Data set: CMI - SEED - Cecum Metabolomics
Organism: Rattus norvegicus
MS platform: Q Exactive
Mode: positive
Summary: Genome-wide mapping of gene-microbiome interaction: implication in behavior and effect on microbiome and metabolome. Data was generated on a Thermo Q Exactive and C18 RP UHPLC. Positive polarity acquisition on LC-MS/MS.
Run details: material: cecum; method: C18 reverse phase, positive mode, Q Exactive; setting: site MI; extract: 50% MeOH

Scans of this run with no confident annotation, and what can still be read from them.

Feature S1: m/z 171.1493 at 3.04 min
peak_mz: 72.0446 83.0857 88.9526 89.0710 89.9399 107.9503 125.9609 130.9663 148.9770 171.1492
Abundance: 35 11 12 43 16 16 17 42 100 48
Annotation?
Tentative composition C9H19N2O+. Some main peaks are unassigned, so the spectrum may be mixed.

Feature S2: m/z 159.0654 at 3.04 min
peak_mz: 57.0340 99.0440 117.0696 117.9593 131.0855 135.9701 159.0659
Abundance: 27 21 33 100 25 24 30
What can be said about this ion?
Likely inorganic or metal-containing ion. A better scan would help confirm this.

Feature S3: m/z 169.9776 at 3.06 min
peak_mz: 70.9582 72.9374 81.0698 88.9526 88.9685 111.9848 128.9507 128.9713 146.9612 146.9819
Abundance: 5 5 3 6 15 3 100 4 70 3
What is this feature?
Likely inorganic or metal-containing ion.

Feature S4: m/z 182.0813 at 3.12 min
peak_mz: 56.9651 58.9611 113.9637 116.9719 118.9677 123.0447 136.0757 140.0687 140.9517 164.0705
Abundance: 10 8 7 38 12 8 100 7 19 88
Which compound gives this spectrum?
Likely formula C9H11NO3 ([M+H]+, ion C9H12NO3+).
Peak assignments: 123.0447 C7H7O2+ | 136.0757 C8H10NO+ | 164.0705 C9H10NO2+
Ranked candidates for C9H11NO3 [M+H]+: Tyrosine, NC(Cc1ccc(O)cc1)C(=O)O: 13% | not listed: 87%

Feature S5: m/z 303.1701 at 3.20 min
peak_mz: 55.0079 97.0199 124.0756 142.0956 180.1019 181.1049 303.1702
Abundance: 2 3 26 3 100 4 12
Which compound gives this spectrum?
Tentative composition C17H23N2O3+.
Peak assignments: 124.0756 C7H10NO+ | 180.1019 C10H14NO2+ | 303.1702 C17H23N2O3+ precursor

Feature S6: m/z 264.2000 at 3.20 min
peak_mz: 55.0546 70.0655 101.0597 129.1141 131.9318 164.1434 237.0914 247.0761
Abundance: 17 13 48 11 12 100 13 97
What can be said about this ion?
Low-mass fragments fit 55.0546 C4H7+. No formula scored well. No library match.

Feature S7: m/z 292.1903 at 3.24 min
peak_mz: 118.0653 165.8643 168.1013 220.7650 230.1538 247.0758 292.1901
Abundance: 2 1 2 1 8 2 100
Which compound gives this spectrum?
Tentative composition C17H26NO3+.
Peak assignments: 118.0653 C8H8N+ | 168.1013 C9H14NO2+ | 230.1538 C15H20NO+ | 292.1901 C17H26NO3+ precursor

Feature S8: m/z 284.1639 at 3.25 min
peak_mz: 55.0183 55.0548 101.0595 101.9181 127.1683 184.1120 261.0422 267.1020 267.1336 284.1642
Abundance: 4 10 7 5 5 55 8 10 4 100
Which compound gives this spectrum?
The ion is C18H22NO2+. A better scan would help confirm this.
Peak assignments: 55.0183 C3H3O+ | 55.0548 C4H7+ | 101.0595 C5H9O2+ | 184.1120 C13H14N+ | 284.1642 C18H22NO2+ precursor

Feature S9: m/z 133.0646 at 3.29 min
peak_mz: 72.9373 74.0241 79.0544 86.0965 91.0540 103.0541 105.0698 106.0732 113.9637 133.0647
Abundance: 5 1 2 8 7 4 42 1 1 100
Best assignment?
Precursor loses CO to 105.0698, C2H2O to 91.0540. Low-mass fragments fit 105.0698 C8H9+, 103.0541 C8H7+, 91.0540 C7H7+, 86.0965 C5H12N+. No formula scored well. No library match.

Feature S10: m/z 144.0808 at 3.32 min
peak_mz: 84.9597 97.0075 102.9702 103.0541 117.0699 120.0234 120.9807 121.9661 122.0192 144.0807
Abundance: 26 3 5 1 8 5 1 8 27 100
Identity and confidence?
The ion is C10H10N+. Possibly formed in the source.

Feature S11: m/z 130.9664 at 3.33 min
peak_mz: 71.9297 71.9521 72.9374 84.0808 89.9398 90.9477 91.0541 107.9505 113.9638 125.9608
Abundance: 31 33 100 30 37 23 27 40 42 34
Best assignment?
Likely inorganic or metal-containing ion.

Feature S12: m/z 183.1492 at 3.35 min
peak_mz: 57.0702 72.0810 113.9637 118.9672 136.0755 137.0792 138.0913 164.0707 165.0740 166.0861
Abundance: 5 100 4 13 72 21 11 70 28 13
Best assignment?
The ion is C10H19N2O+. Some main peaks are unassigned, so the spectrum may be mixed.

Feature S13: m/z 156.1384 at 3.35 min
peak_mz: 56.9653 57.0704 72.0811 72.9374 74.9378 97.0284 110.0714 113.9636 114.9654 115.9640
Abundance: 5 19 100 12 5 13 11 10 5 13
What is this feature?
Likely formula C9H17NO ([M+H]+, ion C9H18NO+).
Peak assignments: 57.0704 C4H9+ | 72.0811 C4H10N+

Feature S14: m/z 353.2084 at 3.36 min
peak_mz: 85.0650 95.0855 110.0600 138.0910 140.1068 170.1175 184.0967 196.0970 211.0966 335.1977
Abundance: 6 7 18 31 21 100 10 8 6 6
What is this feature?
The ion is C21H30NaO3+. Another ion of the same compound would help confirm this. Some main peaks are unassigned, so the spectrum may be mixed.

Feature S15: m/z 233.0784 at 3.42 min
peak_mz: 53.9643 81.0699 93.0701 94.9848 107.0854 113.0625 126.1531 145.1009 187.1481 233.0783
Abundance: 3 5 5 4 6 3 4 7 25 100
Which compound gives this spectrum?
The ion is C11H14NaO4+. A better scan would help confirm this.
